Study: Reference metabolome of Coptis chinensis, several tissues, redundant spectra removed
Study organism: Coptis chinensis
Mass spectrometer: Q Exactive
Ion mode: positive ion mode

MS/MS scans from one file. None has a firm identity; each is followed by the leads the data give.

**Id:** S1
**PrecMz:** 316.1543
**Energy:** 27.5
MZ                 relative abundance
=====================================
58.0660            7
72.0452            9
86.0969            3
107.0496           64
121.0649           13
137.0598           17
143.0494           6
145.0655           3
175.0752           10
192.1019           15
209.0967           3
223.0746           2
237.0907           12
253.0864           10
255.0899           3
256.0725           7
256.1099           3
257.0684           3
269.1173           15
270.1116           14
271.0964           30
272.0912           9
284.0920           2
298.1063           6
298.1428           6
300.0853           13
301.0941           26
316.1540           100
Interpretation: Ion C18H22NO4+, likely [M+H]+ of C18H21NO4; structure open.
Peak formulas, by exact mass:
  m/z 316.1540 C18H22NO4+ (precursor)
  m/z 298.1428 C18H20NO3+
  m/z 272.0912 C15H14NO4+
  m/z 271.0964 C16H15O4+
  m/z 270.1116 C16H16NO3+
  m/z 269.1173 C17H17O3+
  m/z 256.0725 C15H12O4+•
  m/z 253.0864 C16H13O3+
  m/z 237.0907 C16H13O2+
  m/z 209.0967 C15H13O+
  m/z 192.1019 C11H14NO2+
  m/z 175.0752 C11H11O2+
  m/z 145.0655 C10H9O+
  m/z 143.0494 C10H7O+
  m/z 137.0598 C8H9O2+
  m/z 121.0649 C8H9O+
  m/z 107.0496 C7H7O+
  m/z 86.0969 C5H12N+
  m/z 72.0452 C3H6NO+
  m/z 58.0660 C3H8N+
Structure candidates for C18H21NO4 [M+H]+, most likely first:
  N-methylcoclaurine N-oxide, COc1cc2c(cc1O)C(Cc1ccc(O)cc1)[N+](C)([O-])CC2, p=27%
  COc1cc2c(cc1O)CC[N+](C)([O-])C2Cc1ccc(O)cc1 (in silico), p=3%
  something else, p=70%

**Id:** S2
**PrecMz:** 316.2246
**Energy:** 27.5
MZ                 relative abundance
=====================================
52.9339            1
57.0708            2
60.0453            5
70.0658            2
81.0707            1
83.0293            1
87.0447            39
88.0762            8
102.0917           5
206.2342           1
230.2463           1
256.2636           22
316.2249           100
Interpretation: Fragments with one fitting formula: 102.0917 C5H12NO+, 88.0762 C4H10NO+, 87.0447 C4H7O2+, 70.0658 C4H8N+.

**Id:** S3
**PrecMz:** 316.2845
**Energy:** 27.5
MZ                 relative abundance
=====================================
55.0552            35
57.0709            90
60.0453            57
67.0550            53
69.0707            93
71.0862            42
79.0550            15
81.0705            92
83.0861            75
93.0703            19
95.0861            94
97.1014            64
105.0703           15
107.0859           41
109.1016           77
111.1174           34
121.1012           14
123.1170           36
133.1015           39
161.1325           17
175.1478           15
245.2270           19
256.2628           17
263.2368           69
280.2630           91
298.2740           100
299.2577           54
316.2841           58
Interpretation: Ion C18H38NO3+, likely [M+H]+ of C18H37NO3; structure open.
Peak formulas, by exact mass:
  m/z 316.2841 C18H38NO3+ (precursor)
  m/z 299.2577 C18H35O3+
  m/z 298.2740 C18H36NO2+
  m/z 280.2630 C18H34NO+
  m/z 263.2368 C18H31O+
  m/z 256.2628 C16H34NO+
  m/z 245.2270 C18H29+
  m/z 161.1325 C12H17+
  m/z 133.1015 C10H13+
  m/z 123.1170 C9H15+
  m/z 121.1012 C9H13+
  m/z 111.1174 C8H15+
  m/z 109.1016 C8H13+
  m/z 107.0859 C8H11+
  m/z 105.0703 C8H9+
  m/z 97.1014 C7H13+
  m/z 95.0861 C7H11+
  m/z 93.0703 C7H9+
  m/z 83.0861 C6H11+
  m/z 81.0705 C6H9+
  m/z 79.0550 C6H7+
  m/z 71.0862 C5H11+
  m/z 69.0707 C5H9+
  m/z 67.0550 C5H7+
  m/z 60.0453 C2H6NO+
  m/z 57.0709 C4H9+
  m/z 55.0552 C4H7+

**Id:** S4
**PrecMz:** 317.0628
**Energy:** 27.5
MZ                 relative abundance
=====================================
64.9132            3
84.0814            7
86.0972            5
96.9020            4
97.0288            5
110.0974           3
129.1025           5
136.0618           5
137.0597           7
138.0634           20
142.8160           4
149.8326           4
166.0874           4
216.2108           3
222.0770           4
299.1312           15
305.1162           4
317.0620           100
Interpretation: Fragments with one fitting formula: 136.0618 C5H6N5+, 97.0288 C5H5O2+, 84.0814 C5H10N+. Often a marker: 136.0618 (protonated adenine), 84.0814 (lysine or pipecolate immonium); isomers are possible.

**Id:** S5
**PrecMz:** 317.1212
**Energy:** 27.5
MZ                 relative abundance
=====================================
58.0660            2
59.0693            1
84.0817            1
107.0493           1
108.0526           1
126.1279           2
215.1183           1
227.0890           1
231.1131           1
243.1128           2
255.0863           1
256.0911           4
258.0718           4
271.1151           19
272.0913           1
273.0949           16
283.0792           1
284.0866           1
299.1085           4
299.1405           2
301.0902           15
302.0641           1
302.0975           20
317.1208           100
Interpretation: Precursor loses CH2O2 to 271.1151. Fragments with one fitting formula: 126.1279 C8H16N+.

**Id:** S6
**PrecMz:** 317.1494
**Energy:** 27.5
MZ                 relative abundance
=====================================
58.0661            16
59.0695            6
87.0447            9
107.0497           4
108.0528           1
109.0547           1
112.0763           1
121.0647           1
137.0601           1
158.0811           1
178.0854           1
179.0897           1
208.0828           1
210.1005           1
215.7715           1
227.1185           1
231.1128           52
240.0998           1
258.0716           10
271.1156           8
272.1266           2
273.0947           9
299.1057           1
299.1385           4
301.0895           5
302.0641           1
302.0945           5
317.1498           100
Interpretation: Ranked ion formulas (unconfirmed): C17H21N2O4+ (40% of fragment height). The first would be C17H20N2O4 as [M+H]+. If C17H21N2O4+: fragment formulas: 299.1385 C17H19N2O3+, 231.1128 C13H15N2O2+, 107.0497 C7H7O+, 87.0447 C4H7O2+, 58.0661 C3H8N+.

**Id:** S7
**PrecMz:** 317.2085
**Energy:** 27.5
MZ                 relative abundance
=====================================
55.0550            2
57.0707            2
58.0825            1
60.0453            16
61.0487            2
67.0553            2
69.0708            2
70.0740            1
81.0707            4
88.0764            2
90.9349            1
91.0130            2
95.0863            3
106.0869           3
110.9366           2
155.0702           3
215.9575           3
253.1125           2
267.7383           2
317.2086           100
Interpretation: Fragments with one fitting formula: 155.0702 C8H11O3+, 106.0869 C4H12NO2+, 88.0764 C4H10NO+.

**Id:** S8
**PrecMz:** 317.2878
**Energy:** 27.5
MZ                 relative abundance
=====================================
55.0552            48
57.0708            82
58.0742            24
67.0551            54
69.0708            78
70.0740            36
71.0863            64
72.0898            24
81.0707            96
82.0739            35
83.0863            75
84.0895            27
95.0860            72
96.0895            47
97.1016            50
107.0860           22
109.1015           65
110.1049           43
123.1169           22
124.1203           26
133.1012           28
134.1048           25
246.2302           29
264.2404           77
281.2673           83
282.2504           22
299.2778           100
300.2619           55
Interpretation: Precursor loses NH3 to 300.2619, H2O to 299.2778, H2O + NH3 to 282.2504, 2 H2O to 281.2673. Fragments with one fitting formula: 109.1015 C8H13+, 107.0860 C8H11+, 97.1016 C7H13+, 95.0860 C7H11+.

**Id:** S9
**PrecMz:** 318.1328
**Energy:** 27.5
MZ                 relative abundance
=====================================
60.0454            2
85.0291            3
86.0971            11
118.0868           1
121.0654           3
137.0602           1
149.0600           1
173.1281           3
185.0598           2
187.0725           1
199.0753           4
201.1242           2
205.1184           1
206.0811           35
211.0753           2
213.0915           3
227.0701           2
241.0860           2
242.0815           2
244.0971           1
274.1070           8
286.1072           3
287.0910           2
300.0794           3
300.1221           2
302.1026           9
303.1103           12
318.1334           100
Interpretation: Tentative composition C17H20NO5+. This spectrum alone may not be enough to confirm it.
Peak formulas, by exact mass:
  m/z 318.1334 C17H20NO5+ (precursor)
  m/z 303.1103 C16H17NO5+•
  m/z 302.1026 C16H16NO5+
  m/z 300.1221 C17H18NO4+
  m/z 287.0910 C16H15O5+
  m/z 286.1072 C16H16NO4+
  m/z 274.1070 C15H16NO4+
  m/z 242.0815 C14H12NO3+
  m/z 241.0860 C15H13O3+
  m/z 227.0701 C14H11O3+
  m/z 213.0915 C14H13O2+
  m/z 211.0753 C14H11O2+
  m/z 206.0811 C11H12NO3+
  m/z 199.0753 C13H11O2+
  m/z 185.0598 C12H9O2+
  m/z 121.0654 C8H9O+
  m/z 86.0971 C5H12N+
  m/z 85.0291 C4H5O2+
  m/z 60.0454 C2H6NO+
Structure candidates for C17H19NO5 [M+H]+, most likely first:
  CC(C)C(NC(=O)C=CC=Cc1ccc2c(c1)OCO2)C(=O)O, p=14%
  CC(CCNC(=O)C=CC=Cc1ccc2c(c1)OCO2)C(=O)O (in silico), p=4%
  something else, p=82%

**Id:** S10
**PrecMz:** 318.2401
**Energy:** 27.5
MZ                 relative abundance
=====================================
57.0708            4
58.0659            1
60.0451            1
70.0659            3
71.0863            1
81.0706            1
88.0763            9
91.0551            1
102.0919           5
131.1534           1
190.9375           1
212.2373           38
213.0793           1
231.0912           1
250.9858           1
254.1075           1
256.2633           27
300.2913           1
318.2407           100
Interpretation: Fragments with one fitting formula: 102.0919 C5H12NO+, 88.0763 C4H10NO+, 70.0659 C4H8N+.

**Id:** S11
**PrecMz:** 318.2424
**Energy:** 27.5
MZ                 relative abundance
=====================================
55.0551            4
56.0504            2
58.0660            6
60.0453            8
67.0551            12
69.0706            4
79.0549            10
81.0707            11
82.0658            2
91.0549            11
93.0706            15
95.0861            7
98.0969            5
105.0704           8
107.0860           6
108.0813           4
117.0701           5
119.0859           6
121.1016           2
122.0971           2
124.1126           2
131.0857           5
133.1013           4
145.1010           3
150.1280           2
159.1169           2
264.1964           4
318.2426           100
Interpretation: Ion C20H32NO2+, likely [M+H]+ of C20H31NO2; structure open.
Peak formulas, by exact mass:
  m/z 318.2426 C20H32NO2+ (precursor)
  m/z 264.1964 C16H26NO2+
  m/z 159.1169 C12H15+
  m/z 150.1280 C10H16N+
  m/z 145.1010 C11H13+
  m/z 133.1013 C10H13+
  m/z 131.0857 C10H11+
  m/z 124.1126 C8H14N+
  m/z 122.0971 C8H12N+
  m/z 121.1016 C9H13+
  m/z 119.0859 C9H11+
  m/z 117.0701 C9H9+
  m/z 108.0813 C7H10N+
  m/z 107.0860 C8H11+
  m/z 105.0704 C8H9+
  m/z 98.0969 C6H12N+
  m/z 95.0861 C7H11+
  m/z 93.0706 C7H9+
  m/z 91.0549 C7H7+
  m/z 82.0658 C5H8N+
  m/z 81.0707 C6H9+
  m/z 79.0549 C6H7+
  m/z 69.0706 C5H9+
  m/z 67.0551 C5H7+
  m/z 60.0453 C2H6NO+
  m/z 58.0660 C3H8N+
  m/z 56.0504 C3H6N+
  m/z 55.0551 C4H7+

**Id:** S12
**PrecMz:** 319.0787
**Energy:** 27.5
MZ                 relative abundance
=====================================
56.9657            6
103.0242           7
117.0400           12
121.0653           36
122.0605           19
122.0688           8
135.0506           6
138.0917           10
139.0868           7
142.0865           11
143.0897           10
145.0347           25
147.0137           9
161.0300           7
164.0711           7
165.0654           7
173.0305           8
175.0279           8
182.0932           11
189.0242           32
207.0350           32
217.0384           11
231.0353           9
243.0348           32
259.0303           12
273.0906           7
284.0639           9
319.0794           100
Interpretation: Fragments with one fitting formula: 142.0865 C7H12NO2+, 139.0868 C7H11N2O+, 138.0917 C8H12NO+, 122.0605 C7H8NO+, 121.0653 C8H9O+.

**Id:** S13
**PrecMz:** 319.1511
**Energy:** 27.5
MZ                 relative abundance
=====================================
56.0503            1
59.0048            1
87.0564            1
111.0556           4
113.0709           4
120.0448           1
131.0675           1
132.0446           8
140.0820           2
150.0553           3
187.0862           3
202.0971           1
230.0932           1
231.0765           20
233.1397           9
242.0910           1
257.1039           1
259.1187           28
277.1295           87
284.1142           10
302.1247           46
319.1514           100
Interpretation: Tentative composition C14H19N6O3+.
Peak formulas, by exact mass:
  m/z 319.1514 C14H19N6O3+ (precursor)
  m/z 302.1247 C14H16N5O3+
  m/z 284.1142 C14H14N5O2+
  m/z 277.1295 C13H17N4O3+
  m/z 259.1187 C13H15N4O2+
  m/z 233.1397 C12H17N4O+
  m/z 231.0765 C12H11N2O3+
  m/z 132.0446 C8H6NO+
  m/z 113.0709 C5H9N2O+
  m/z 111.0556 C5H7N2O+

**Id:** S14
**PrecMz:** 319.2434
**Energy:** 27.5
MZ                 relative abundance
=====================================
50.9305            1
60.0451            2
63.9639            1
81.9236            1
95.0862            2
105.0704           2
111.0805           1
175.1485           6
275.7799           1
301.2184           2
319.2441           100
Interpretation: Fragments with one fitting formula: 111.0805 C7H11O+, 105.0704 C8H9+, 95.0862 C7H11+.

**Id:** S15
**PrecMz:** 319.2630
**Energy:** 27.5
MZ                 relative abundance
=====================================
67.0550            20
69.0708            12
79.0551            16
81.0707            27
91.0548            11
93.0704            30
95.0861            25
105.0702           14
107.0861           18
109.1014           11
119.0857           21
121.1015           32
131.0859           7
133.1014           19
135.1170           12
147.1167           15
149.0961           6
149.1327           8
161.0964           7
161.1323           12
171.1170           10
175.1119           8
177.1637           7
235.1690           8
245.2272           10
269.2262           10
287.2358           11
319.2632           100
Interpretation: A weak lead: FA 20:3;O methyl ester, C21H36O3, [M+H-H2O]+.
Peak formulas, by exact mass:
  m/z 319.2632 C21H35O2+ (precursor)
  m/z 269.2262 C20H29+
  m/z 245.2272 C18H29+
  m/z 235.1690 C15H23O2+
  m/z 177.1637 C13H21+
  m/z 175.1119 C12H15O+
  m/z 171.1170 C13H15+
  m/z 161.1323 C12H17+
  m/z 161.0964 C11H13O+
  m/z 149.1327 C11H17+
  m/z 149.0961 C10H13O+
  m/z 147.1167 C11H15+
  m/z 135.1170 C10H15+
  m/z 133.1014 C10H13+
  m/z 131.0859 C10H11+
  m/z 121.1015 C9H13+
  m/z 119.0857 C9H11+
  m/z 109.1014 C8H13+
  m/z 107.0861 C8H11+
  m/z 105.0702 C8H9+
  m/z 95.0861 C7H11+
  m/z 93.0704 C7H9+
  m/z 91.0548 C7H7+
  m/z 81.0707 C6H9+
  m/z 79.0551 C6H7+
  m/z 69.0708 C5H9+
  m/z 67.0550 C5H7+
